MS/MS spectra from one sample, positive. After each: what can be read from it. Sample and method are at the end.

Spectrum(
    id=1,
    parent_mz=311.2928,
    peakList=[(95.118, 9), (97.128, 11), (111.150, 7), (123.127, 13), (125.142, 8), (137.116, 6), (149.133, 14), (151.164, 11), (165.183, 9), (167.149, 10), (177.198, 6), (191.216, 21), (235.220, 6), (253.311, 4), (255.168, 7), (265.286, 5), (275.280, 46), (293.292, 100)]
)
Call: Tentative composition C20H39O2+. Some main peaks are unassigned, so the spectrum may be mixed. tR 1545 s.

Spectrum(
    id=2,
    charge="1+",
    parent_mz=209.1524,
    peakList=[(93.069, 5, "C7H9+"), (95.085, 16, "C7H11+"), (97.064, 3, "C6H9O+"), (100.111, 6), (107.085, 8, "C8H11+"), (109.101, 4, "C8H13+"), (121.101, 3, "C9H13+"), (131.085, 4, "C10H11+"), (135.080, 3, "C9H11O+"), (139.122, 3), (147.116, 4, "C11H15+"), (149.022, 5), (149.132, 11, "C11H17+"), (163.147, 7, "C12H19+"), (173.132, 18, "C13H17+"), (182.190, 4), (191.142, 16, "C13H19O+"), (209.153, 100, "precursor")]
)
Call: Likely formula C13H20O2 ([M+H]+, ion C13H21O2+). tR 1550 s.

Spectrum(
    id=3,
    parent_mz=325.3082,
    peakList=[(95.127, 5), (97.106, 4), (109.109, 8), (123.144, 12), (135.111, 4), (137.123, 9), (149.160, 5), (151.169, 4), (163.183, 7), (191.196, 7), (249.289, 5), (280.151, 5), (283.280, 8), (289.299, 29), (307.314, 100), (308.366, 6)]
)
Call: Ion formula C21H41O2+; adduct and structure open. A better scan would help confirm this. Some main peaks are unassigned, so the spectrum may be mixed. tR 1559 s.

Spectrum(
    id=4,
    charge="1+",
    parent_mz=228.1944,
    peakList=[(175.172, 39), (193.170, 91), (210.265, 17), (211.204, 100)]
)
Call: Ion formula C13H26NO2+; adduct and structure open. Some main peaks are unassigned, so the spectrum may be mixed. tR 1564 s.

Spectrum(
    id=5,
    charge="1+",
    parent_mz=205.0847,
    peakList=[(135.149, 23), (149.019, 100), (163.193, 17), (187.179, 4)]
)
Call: Likely formula C12H12O3 ([M+H]+, ion C12H13O3+). Some main peaks are unassigned, so the spectrum may be mixed. tR 1564 s.

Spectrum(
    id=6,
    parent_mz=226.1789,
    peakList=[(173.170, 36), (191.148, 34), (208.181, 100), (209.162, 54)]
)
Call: Ion formula C13H24NO2+; adduct and structure open. A better scan would help confirm this. Some main peaks are unassigned, so the spectrum may be mixed. tR 1565 s.

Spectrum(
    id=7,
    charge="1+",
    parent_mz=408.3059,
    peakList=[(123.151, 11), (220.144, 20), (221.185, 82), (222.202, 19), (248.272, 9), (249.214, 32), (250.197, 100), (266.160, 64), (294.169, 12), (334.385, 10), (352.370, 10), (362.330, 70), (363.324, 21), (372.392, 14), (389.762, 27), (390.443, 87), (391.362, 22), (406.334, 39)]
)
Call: Tentative composition C22H43NNaO4+. Another ion of the same compound would help confirm this. Some main peaks are unassigned, so the spectrum may be mixed. tR 1570 s.

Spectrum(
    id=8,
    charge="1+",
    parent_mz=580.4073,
    peakList=[(291.193, 7), (375.250, 5), (376.258, 15, "C21H34N3O3+"), (412.294, 12, "C25H38N3O2+"), (440.288, 29, "C26H38N3O3+"), (496.351, 100, "C30H46N3O3+"), (524.346, 18, "C31H46N3O4+"), (580.408, 21, "precursor")]
)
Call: Tentative composition C35H54N3O4+. tR 1572 s.

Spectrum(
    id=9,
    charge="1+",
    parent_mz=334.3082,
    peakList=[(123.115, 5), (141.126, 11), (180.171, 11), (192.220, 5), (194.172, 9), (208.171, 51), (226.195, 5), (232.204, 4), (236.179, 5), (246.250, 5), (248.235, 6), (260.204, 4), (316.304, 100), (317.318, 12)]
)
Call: Tentative composition C22H40NO+. Some main peaks are unassigned, so the spectrum may be mixed. tR 1577 s.

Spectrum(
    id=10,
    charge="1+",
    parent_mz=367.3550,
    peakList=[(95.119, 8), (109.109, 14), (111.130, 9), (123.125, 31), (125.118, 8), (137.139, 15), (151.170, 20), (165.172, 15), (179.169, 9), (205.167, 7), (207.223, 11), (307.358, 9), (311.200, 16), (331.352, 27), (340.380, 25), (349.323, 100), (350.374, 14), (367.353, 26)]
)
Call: Ion formula C24H47O2+; adduct and structure open. A better scan would help confirm this. Some main peaks are unassigned, so the spectrum may be mixed. tR 1581 s.

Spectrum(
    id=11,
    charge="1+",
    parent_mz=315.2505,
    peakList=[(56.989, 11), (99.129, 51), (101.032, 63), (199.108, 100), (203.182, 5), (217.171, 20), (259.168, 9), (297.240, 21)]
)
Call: Ion formula C18H35O4+; adduct and structure open. A better scan would help confirm this. Some main peaks are unassigned, so the spectrum may be mixed. tR 1582 s.

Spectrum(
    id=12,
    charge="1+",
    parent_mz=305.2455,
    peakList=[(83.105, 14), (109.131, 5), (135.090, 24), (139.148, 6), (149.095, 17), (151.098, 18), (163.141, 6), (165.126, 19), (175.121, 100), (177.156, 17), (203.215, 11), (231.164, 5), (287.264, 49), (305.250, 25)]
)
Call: Tentative composition C20H33O2+. Some main peaks are unassigned, so the spectrum may be mixed. tR 1586 s.

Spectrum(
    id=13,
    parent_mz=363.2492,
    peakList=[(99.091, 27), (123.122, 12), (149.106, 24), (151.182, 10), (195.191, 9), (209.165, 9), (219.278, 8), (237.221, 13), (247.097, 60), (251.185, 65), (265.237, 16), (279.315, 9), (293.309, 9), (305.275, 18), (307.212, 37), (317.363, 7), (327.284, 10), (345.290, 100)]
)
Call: Small ions: 149.106 C9H13N2+, 99.091 C5H11N2+. No confident formula. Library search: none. tR 1587 s.

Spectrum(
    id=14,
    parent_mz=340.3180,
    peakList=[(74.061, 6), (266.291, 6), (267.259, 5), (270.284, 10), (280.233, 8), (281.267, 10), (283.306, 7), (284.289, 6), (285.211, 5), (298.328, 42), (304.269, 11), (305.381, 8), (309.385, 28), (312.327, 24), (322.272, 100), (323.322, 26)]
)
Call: Ion formula C21H42NO2+; adduct and structure open. A better scan would help confirm this. tR 1589 s.

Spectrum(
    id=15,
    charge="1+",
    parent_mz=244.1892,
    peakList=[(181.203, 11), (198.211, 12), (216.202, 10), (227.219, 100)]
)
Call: Tentative composition C13H26NO3+. Some main peaks are unassigned, so the spectrum may be mixed. tR 1591 s.

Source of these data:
Organism: Homo sapiens
Mass spectrometer: LTQ Orbitrap Velos
Sample: treatment: mock infection; extract: MPLEx chloroform phase (lipids); material: primary human microvascular endothelial cells; time: 12 h; method: lipidomics, positive mode, HSS T3 column, LTQ Orbitrap Velos
Project: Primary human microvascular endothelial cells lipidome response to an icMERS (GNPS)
